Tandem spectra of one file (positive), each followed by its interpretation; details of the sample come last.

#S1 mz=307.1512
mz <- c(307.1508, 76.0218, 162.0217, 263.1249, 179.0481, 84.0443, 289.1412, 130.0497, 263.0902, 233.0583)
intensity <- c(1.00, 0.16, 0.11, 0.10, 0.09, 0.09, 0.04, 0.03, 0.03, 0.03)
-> Neutral losses: H2O to 289.1412. Low-mass fragments fit 130.0497 C5H8NO3+, 84.0443 C4H6NO+. Possible markers: 84.0443 (glutamate or glutamine fragment). RT 157 s.

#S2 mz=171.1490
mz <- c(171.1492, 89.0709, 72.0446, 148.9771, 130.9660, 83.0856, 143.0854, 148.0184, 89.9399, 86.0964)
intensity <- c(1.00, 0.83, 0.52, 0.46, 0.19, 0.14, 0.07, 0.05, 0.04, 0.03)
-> [M+H]+ of C9H18N2O; best candidate, uncertain: 3-Cyclohexyl-1,1-dimethylurea, CN(C)C(=O)NC1CCCCC1. RT 147 s.
Possible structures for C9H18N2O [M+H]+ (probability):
3-Cyclohexyl-1,1-dimethylurea, CN(C)C(=O)NC1CCCCC1 (58%)
none of these (42%)
Peak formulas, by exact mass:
72.0446 C3H6NO+ (loss of C6H13N)
83.0856 C6H11+ (loss of C3H8N2O)
86.0964 C5H12N+ (loss of C4H7NO)
89.0709 C3H9N2O+ (loss of C6H10)
171.1492 C9H19N2O+ precursor

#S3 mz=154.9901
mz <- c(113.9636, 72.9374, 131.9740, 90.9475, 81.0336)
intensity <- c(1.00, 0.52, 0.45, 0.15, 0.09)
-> Reads as inorganic or metal-containing ion. RT 117 s.

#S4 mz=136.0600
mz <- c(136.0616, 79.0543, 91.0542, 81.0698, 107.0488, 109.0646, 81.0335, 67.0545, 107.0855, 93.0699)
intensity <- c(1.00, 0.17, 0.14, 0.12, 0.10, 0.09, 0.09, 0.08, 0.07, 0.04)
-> Low-mass fragments fit 67.0545 C5H7+. RT 151 s.

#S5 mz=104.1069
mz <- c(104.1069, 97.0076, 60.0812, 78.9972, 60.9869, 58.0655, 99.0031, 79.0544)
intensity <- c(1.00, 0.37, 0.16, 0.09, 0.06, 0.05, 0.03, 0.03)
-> Composition C5H14NO+; not identified further. RT 139 s.

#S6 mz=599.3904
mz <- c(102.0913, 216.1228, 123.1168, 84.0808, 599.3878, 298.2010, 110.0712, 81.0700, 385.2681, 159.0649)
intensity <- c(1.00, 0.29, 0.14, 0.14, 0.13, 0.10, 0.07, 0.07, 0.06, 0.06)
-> Low-mass fragments fit 123.1168 C9H15+, 110.0712 C5H8N3+, 102.0913 C5H12NO+, 84.0808 C5H10N+, 81.0700 C6H9+. Candidate ion formulas, none certain: C31H55N2O9+ (score 0.19, explains 87%). RT 159 s.

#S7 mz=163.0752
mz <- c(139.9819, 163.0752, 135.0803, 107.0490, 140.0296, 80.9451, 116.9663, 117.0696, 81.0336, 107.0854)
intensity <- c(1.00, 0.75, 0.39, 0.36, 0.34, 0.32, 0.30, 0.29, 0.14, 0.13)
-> Composition C10H11O2+; not identified further. RT 143 s.

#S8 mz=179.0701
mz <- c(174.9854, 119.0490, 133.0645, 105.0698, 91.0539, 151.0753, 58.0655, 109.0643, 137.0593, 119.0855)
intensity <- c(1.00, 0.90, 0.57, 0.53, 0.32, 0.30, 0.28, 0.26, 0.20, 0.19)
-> Neutral losses: CO to 151.0753, CH2O2 to 133.0645, C2H4O2 to 119.0490, C2H2O3 to 105.0698. Low-mass fragments fit 119.0855 C9H11+, 105.0698 C8H9+, 91.0539 C7H7+, 58.0655 C3H8N+. Possible markers: 91.0539 (benzyl or tropylium). RT 153 s.

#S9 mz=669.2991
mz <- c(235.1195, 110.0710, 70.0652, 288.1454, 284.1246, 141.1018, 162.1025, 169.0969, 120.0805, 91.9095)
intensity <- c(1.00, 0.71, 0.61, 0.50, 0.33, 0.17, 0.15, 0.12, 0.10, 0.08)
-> Tentative composition C31H41N8O9+. RT 136 s.
Peak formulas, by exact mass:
70.0652 C4H8N+
110.0710 C5H8N3+
120.0805 C8H10N+
141.1018 C7H13N2O+
162.1025 C9H12N3+
169.0969 C8H13N2O2+
235.1195 C11H15N4O2+
288.1454 C14H18N5O2+

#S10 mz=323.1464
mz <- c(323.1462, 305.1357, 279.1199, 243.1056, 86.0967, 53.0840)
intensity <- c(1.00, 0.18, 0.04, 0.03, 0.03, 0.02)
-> Neutral losses: H2O to 305.1357. Low-mass fragments fit 86.0967 C5H12N+. Possible markers: 86.0967 (leucine or isoleucine immonium). Candidate ion formulas, none certain: C13H27N2O3S2+ (score 0.24, explains 87%). RT 144 s.

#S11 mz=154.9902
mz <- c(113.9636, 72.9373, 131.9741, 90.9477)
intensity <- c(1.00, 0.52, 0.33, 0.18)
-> Reads as inorganic or metal-containing ion. RT 150 s.

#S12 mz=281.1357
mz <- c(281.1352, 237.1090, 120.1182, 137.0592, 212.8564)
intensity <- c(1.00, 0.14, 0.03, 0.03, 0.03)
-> Tentative composition C13H22NaO5+. RT 152 s.
Peak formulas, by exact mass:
137.0592 C8H9O2+
237.1090 C11H18NaO4+ (loss of C2H4O)
281.1352 C13H22NaO5+ precursor

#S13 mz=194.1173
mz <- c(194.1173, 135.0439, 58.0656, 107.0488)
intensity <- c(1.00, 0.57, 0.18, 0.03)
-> [M]+ of C11H16NO2; best candidate, uncertain: (4-carboxyphenyl)methyl-trimethylazanium, C[N+](C)(C)Cc1ccc(C(=O)O)cc1. RT 128 s.
Possible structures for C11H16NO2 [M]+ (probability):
(4-carboxyphenyl)methyl-trimethylazanium, C[N+](C)(C)Cc1ccc(C(=O)O)cc1 (58%)
(3-carboxyphenyl)methyl-trimethylazanium, C[N+](C)(C)Cc1cccc(C(=O)O)c1 (6%)
none of these (36%)
Peak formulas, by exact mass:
58.0656 C3H8N+
107.0488 C7H7O+ (loss of C4H9NO)
135.0439 C8H7O2+ (loss of C3H9N)
194.1173 C11H16NO2+ precursor

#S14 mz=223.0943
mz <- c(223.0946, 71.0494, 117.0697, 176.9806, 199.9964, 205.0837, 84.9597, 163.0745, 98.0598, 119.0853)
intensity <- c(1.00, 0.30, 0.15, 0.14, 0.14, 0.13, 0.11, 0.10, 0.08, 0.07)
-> Neutral losses: H2O to 205.0837, C2H4O2 to 163.0745. Low-mass fragments fit 119.0853 C9H11+, 98.0598 C5H8NO+, 71.0494 C4H7O+. RT 157 s.

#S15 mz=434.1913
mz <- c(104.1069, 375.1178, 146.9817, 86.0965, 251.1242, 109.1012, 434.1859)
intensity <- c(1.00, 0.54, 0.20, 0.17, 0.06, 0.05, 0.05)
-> A weak lead: LPC 9:1;O, C17H34NO8P, [M+Na]+. RT 160 s.
Peak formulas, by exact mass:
86.0965 C5H12N+
104.1069 C5H14NO+
109.1012 C8H13+
146.9817 C2H5NaO4P+
251.1242 C12H20NaO4+
375.1178 C14H25NaO8P+ (loss of C3H9N)

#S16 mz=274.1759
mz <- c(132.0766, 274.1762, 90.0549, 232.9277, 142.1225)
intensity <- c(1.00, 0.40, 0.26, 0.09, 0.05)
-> Low-mass fragments fit 142.1225 C8H16NO+, 90.0549 C3H8NO2+. Candidate ion formulas, none certain: C12H24N3O4+ (score 0.45, explains 53%). RT 130 s.

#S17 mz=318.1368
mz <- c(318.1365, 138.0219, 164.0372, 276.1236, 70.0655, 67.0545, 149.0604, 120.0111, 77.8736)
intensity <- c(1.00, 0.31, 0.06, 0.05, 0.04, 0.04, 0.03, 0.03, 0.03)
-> Low-mass fragments fit 70.0655 C4H8N+, 67.0545 C5H7+. Candidate ion formulas, none certain: C14H24NO5S+ (score 0.20, explains 71%). RT 140 s.

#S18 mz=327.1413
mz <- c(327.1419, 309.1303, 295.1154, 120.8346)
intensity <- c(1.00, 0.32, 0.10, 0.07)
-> Tentative composition C14H24NaO7+. RT 158 s.
Peak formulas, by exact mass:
295.1154 C13H20NaO6+ (loss of CH4O)
309.1303 C14H22NaO6+ (loss of H2O)
327.1419 C14H24NaO7+ precursor

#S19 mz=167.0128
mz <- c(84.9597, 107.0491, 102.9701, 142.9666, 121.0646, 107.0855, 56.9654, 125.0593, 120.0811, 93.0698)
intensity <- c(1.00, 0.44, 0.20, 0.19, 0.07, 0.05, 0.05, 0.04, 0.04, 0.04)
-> Likely calcium adduct ion: CaC5H7N2O2+. A better scan would help confirm this. RT 143 s.

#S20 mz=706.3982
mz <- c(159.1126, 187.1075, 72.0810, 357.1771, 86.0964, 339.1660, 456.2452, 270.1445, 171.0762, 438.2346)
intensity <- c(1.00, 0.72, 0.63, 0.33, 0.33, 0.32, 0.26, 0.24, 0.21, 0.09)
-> Tentative composition C30H56N7O12+. A better scan would help confirm this. RT 159 s.
Possible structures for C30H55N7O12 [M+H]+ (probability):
CC(C)CC(NC(=O)C(NC(=O)C(CO)NC(=O)C(NC(=O)C(NC(=O)C(N)CO)C(C)C)C(C)O)C(C)C)C(=O)NC(C(=O)O)C(C)O (in silico) (11%)
none of these (89%)
Peak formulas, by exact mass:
72.0810 C4H10N+
86.0964 C5H12N+
159.1126 C7H15N2O2+
171.0762 C7H11N2O3+
187.1075 C8H15N2O3+
270.1445 C12H20N3O4+
357.1771 C15H25N4O6+

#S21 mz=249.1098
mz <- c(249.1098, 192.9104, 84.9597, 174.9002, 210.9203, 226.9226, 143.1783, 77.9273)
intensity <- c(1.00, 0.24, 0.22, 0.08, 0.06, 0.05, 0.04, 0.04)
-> Reads as inorganic or metal-containing ion. RT 137 s.

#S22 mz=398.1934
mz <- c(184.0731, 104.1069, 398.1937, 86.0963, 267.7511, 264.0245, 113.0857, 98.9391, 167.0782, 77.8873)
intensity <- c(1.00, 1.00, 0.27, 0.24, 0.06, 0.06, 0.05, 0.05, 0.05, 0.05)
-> C16H33NO8P+; most likely C16H32NO8P as [M+H]+. No structure assigned. Likely class: Glycerophospholipids. RT 127 s.
Possible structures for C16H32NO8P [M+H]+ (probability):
CCCC(=O)OCC(COP(=O)([O-])OCC[N+](C)(C)C)OC(=O)CCC (16%)
CCCCCC(=O)OCC(COP(=O)([O-])OCC[N+](C)(C)C)OC(C)=O (7%)
none of these (77%)
Peak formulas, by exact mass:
86.0963 C5H12N+
104.1069 C5H14NO+
184.0731 C5H15NO4P+
398.1937 C16H33NO8P+ precursor

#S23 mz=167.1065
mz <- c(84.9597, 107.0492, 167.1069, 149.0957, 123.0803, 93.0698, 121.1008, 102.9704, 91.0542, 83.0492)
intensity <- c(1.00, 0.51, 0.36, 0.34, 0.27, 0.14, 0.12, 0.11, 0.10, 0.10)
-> Composition C10H15O2+; not identified further. RT 126 s.
Possible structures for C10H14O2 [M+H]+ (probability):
Idramantone, O=C1C2CC3CC1CC(O)(C3)C2 (22%)
none of these (78%)
Peak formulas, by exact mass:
83.0492 C5H7O+ (loss of C5H8O)
91.0542 C7H7+ (loss of C3H8O2)
93.0698 C7H9+ (loss of C3H6O2)
107.0492 C7H7O+ (loss of C3H8O)
121.1008 C9H13+ (loss of CH2O2)
123.0803 C8H11O+ (loss of C2H4O)
149.0957 C10H13O+ (loss of H2O)
167.1069 C10H15O2+ precursor

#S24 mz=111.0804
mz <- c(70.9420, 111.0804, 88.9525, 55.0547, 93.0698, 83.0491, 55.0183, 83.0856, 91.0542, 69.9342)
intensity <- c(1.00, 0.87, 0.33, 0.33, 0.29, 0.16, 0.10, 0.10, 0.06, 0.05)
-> Composition C7H11O+; not identified further. RT 129 s.

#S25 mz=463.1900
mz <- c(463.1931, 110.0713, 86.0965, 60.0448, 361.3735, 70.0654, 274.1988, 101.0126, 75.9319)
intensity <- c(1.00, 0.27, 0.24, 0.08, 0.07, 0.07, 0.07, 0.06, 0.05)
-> Low-mass fragments fit 110.0713 C5H8N3+, 86.0965 C5H12N+, 70.0654 C4H8N+, 60.0448 C2H6NO+. Possible markers: 110.0713 (histidine immonium), 86.0965 (leucine or isoleucine immonium), 70.0654 (proline immonium). RT 143 s.

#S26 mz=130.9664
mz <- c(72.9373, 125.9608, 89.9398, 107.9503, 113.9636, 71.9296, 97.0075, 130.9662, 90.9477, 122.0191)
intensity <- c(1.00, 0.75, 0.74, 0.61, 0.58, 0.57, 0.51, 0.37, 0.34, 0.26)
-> Likely iron adduct ion: FeC2H5NO2+. RT 140 s.

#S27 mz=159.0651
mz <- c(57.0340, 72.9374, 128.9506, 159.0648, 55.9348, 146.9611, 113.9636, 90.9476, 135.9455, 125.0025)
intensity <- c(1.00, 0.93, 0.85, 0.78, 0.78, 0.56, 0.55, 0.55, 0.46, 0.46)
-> Tentative composition C7H11O4+. Much of the strong signal is not assigned to this ion. RT 125 s.

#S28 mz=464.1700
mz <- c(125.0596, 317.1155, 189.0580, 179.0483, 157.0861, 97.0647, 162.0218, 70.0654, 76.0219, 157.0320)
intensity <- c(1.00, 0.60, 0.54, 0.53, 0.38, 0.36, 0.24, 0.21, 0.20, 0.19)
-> Tentative composition C18H30N3O9S+. RT 132 s.
Peak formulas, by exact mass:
70.0654 C4H8N+
76.0219 C2H6NS+
97.0647 C6H9O+
125.0596 C7H9O2+
157.0320 C7H9O2S+
157.0861 C8H13O3+
162.0218 C5H8NO3S+
189.0580 C8H13O3S+
317.1155 C13H21N2O5S+

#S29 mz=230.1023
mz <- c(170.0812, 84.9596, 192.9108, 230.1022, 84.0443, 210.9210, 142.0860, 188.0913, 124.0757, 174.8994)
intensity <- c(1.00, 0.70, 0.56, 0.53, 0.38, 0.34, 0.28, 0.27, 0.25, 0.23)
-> Neutral losses: C2H2O to 188.0913, C2H4O2 to 170.0812, C6H10O4 to 84.0443. Low-mass fragments fit 170.0812 C8H12NO3+, 142.0860 C7H12NO2+, 124.0757 C7H10NO+, 84.0443 C4H6NO+. Possible markers: 84.0443 (glutamate or glutamine fragment). RT 125 s.

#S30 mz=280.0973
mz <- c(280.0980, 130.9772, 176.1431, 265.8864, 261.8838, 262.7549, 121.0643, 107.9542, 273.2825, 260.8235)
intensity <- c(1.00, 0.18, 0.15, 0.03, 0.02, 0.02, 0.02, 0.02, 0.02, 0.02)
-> Tentative composition C12H19NNaO3S+. RT 144 s.
Possible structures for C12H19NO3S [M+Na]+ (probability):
3-(N-ethyl-3-methylanilino)propane-1-sulfonic acid, CCN(CCCS(=O)(=O)O)c1cccc(C)c1 (16%)
none of these (84%)
Peak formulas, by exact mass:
121.0643 C8H9O+
130.9772 C2H4NaO3S+
176.1431 C12H18N+
280.0980 C12H19NNaO3S+ precursor

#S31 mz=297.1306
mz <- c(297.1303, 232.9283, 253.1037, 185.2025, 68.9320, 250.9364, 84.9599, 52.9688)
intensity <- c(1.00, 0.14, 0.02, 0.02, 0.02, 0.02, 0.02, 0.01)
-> Reads as inorganic or metal-containing ion. A better scan would help confirm this. RT 153 s.

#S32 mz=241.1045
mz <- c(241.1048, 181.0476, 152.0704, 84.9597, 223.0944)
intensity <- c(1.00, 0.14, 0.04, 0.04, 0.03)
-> Tentative composition C10H18NaO5+. A better scan would help confirm this. RT 119 s.
Peak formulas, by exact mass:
181.0476 C7H10NaO4+ (loss of C3H8O)
223.0944 C10H16NaO4+ (loss of H2O)
241.1048 C10H18NaO5+ precursor

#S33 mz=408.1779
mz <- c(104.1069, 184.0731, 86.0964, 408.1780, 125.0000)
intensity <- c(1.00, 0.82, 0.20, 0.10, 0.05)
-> Low-mass fragments fit 104.1069 C5H14NO+, 86.0964 C5H12N+. Possible markers: 104.1069 (choline). Candidate ion formulas, none certain: C17H31NO8P+ (score 0.22, explains 85%); C22H27NNaO5+ (score 0.11, explains 85%). RT 128 s.

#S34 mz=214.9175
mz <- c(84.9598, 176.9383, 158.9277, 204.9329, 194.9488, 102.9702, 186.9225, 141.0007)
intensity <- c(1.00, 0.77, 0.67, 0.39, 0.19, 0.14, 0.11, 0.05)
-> Reads as inorganic or metal-containing ion. RT 140 s.

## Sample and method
Species: Mus musculus
MS platform: Q Exactive
Study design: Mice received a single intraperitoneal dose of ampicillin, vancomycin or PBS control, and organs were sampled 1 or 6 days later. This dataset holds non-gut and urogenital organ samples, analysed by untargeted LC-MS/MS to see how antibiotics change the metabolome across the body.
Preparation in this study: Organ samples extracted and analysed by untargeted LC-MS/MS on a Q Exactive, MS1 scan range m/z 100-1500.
Sex: female
Material: heart
Data set: ABX 3D Mouse Plates 22-28
Repository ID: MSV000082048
